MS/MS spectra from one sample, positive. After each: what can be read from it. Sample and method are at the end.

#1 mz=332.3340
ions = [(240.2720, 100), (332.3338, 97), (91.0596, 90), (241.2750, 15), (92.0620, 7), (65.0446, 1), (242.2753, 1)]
The ion is C23H42N+. A better scan would help confirm this. Some main peaks are unassigned, so the spectrum may be mixed. Elutes at 7.0 min.

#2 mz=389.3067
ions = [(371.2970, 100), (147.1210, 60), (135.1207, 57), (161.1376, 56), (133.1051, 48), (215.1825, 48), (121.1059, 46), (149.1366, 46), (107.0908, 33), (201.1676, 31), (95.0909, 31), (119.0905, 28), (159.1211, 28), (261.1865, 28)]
The ion is C25H41O3+. A better scan would help confirm this. Some main peaks are unassigned, so the spectrum may be mixed. Elutes at 7.1 min.

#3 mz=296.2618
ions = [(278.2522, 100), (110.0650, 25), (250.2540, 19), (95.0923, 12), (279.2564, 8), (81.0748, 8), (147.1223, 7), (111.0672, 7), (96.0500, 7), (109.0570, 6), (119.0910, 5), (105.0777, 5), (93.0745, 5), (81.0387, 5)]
Tentative composition C18H34NO2+. Elutes at 7.1 min.

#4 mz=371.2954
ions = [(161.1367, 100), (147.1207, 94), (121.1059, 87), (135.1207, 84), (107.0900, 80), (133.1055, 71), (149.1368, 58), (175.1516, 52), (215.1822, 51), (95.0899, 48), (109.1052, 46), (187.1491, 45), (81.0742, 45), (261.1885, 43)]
Tentative composition C25H39O2+. A better scan would help confirm this. Some main peaks are unassigned, so the spectrum may be mixed. Elutes at 7.1 min.

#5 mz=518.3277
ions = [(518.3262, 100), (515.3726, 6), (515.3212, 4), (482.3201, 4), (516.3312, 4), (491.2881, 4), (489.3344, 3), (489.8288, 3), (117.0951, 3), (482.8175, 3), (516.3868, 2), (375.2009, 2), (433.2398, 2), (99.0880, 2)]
Tentative composition C26H49NO7P+. A better scan would help confirm this. Elutes at 7.2 min.

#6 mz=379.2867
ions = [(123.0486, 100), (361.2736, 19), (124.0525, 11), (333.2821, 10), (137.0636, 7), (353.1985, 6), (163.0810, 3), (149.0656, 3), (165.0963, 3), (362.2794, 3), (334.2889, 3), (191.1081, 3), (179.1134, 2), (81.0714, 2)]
Likely formula C23H38O4 ([M+H]+, ion C23H39O4+). Some main peaks are unassigned, so the spectrum may be mixed. Elutes at 7.2 min.

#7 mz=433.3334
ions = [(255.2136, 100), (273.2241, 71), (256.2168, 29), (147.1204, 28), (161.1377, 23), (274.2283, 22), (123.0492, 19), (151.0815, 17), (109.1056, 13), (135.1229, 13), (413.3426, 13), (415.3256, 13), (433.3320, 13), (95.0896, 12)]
Tentative composition C27H45O4+. A better scan would help confirm this. Elutes at 7.2 min.

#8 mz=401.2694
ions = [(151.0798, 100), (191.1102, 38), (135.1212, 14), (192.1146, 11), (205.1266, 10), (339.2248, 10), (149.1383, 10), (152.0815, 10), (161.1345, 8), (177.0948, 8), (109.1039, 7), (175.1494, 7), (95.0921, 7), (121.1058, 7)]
Tentative composition C23H38NaO4+. This ion alone may not settle the call. Some main peaks are unassigned, so the spectrum may be mixed. Elutes at 7.2 min.

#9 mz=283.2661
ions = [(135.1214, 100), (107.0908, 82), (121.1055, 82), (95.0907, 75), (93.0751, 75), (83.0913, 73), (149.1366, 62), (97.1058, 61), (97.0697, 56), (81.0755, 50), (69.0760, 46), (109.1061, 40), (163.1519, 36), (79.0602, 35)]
Tentative composition C18H35O2+. A better scan would help confirm this. Some main peaks are unassigned, so the spectrum may be mixed. Elutes at 7.3 min.

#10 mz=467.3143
ions = [(467.3144, 100, "C28H44NaO4+ precursor"), (317.2472, 18, "C19H34NaO2+"), (318.2510, 4), (151.0801, 2), (465.3018, 2), (194.1292, 1), (464.3119, 1), (357.2318, 1), (261.1827, 1), (339.2252, 1)]
Tentative composition C28H44NaO4+. A better scan would help confirm this. Confidence 0.80. Elutes at 7.3 min.

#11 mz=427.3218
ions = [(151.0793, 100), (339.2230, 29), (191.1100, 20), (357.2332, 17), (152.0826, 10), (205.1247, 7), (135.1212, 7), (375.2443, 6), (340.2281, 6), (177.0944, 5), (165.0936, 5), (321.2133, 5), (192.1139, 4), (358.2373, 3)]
Likely formula C28H42O3 ([M+H]+, ion C28H43O3+). Some main peaks are unassigned, so the spectrum may be mixed. Elutes at 7.3 min.

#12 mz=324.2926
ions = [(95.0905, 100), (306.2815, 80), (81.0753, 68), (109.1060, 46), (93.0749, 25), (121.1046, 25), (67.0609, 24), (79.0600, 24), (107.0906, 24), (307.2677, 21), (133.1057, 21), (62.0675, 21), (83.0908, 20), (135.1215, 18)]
Tentative composition C20H38NO2+. A better scan would help confirm this. Some main peaks are unassigned, so the spectrum may be mixed. Elutes at 7.3 min.

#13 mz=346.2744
ions = [(346.2742, 100, "C22H36NO2+ precursor"), (179.1448, 6, "C12H19O+"), (339.2274, 6)]
Tentative composition C22H36NO2+. A better scan would help confirm this. Confidence 0.61. Elutes at 7.3 min.

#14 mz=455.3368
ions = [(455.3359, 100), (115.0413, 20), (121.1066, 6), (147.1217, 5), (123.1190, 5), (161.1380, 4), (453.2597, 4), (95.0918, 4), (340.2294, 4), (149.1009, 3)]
Tentative composition C24H48NaO6+. A better scan would help confirm this. Elutes at 7.4 min.

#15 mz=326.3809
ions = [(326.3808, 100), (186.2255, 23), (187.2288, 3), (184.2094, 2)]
Tentative composition C22H48N+. A better scan would help confirm this. Elutes at 7.4 min.

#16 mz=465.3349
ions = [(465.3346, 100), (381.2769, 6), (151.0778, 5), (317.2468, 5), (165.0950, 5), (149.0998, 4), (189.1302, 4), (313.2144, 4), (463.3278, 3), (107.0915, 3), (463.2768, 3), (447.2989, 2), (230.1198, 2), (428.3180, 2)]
Tentative composition C29H46NaO3+. This ion alone may not settle the call. Elutes at 7.4 min.

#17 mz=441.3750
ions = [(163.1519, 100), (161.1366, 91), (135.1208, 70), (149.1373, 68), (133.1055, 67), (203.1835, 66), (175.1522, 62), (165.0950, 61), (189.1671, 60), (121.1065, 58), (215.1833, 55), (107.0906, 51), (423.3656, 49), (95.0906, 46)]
The ion is C30H49O2+. A better scan would help confirm this. Some main peaks are unassigned, so the spectrum may be mixed. Elutes at 7.6 min.

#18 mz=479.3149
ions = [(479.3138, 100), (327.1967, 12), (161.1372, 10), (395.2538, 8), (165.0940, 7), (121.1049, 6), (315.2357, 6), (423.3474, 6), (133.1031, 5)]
Tentative composition C29H44NaO4+. A better scan would help confirm this. Elutes at 7.7 min.

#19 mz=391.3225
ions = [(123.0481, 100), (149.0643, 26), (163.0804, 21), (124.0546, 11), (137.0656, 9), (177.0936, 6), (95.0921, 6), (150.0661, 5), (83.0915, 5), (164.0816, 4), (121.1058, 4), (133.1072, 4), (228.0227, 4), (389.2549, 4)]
Tentative composition C25H43O3+. A better scan would help confirm this. Some main peaks are unassigned, so the spectrum may be mixed. Elutes at 7.7 min.

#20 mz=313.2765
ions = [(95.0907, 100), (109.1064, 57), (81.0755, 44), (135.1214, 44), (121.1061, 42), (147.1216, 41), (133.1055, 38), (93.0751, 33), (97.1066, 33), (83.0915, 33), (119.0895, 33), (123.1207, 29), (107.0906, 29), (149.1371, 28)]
Tentative composition C19H37O3+. A better scan would help confirm this. Some main peaks are unassigned, so the spectrum may be mixed. Elutes at 7.7 min.

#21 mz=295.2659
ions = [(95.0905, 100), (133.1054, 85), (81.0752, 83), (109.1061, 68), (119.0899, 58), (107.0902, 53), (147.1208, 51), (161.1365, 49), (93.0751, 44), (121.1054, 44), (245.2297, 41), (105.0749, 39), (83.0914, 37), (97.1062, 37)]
The ion is C19H35O2+. A better scan would help confirm this. Some main peaks are unassigned, so the spectrum may be mixed. Elutes at 7.8 min.

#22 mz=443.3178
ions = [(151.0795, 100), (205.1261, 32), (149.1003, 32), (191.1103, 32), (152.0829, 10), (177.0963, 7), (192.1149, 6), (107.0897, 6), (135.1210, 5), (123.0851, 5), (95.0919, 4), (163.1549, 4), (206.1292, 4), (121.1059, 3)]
Tentative composition C28H43O4+. A better scan would help confirm this. Some main peaks are unassigned, so the spectrum may be mixed. Elutes at 7.9 min.

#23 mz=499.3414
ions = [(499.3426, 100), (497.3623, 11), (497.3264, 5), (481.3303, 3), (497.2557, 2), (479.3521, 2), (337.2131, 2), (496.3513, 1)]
Likely formula C29H48O5 ([M+Na]+, ion C29H48NaO5+). Elutes at 8.1 min.

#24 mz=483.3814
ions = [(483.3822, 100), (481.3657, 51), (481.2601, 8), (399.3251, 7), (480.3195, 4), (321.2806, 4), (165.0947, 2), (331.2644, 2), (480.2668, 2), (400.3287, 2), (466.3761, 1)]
Tentative composition C30H52NaO3+. A better scan would help confirm this. Elutes at 8.1 min.

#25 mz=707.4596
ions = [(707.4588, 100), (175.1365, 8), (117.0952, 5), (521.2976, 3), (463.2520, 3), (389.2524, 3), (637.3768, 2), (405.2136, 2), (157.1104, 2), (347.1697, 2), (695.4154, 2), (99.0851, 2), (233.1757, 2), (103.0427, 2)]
Tentative composition C34H68NaO13+. A better scan would help confirm this. Elutes at 8.2 min.

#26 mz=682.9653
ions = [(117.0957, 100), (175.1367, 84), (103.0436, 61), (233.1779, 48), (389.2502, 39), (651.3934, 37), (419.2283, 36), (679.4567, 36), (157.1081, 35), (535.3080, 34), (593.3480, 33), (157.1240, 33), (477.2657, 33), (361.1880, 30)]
No confident match or formula. Elutes at 8.2 min.

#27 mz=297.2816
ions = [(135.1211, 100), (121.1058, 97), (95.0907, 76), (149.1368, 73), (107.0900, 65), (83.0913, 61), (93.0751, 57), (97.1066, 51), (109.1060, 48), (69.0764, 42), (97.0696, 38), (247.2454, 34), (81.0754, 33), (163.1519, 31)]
Tentative composition C19H37O2+. A better scan would help confirm this. Some main peaks are unassigned, so the spectrum may be mixed. Elutes at 8.2 min.

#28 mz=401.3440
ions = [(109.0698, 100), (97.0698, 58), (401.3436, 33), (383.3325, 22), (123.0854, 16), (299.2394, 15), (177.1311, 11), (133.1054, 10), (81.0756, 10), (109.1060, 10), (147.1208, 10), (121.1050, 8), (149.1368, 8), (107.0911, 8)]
Likely formula C27H44O2 ([M+H]+, ion C27H45O2+). Some main peaks are unassigned, so the spectrum may be mixed. Elutes at 8.2 min.

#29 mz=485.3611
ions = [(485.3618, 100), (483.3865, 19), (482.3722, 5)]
The ion is C29H50NaO4+. This ion alone may not settle the call. Elutes at 8.3 min.

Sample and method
Species: Mus musculus
Acquired on: impact
Health: Chagas disease (infected)
Method: LC-MS C18 positive ESI, maXis Impact
Treatment: Trypanosoma cruzi infection (CL+Luc)
Infection phase: post
Latitude and longitude as deposited: 32.84 N, 117.26 W
Material: feces
Time: day 28 post-infection
Extract: 50% methanol
Keywords: Chagas, fecal, Trypanosoma cruzi
Accession: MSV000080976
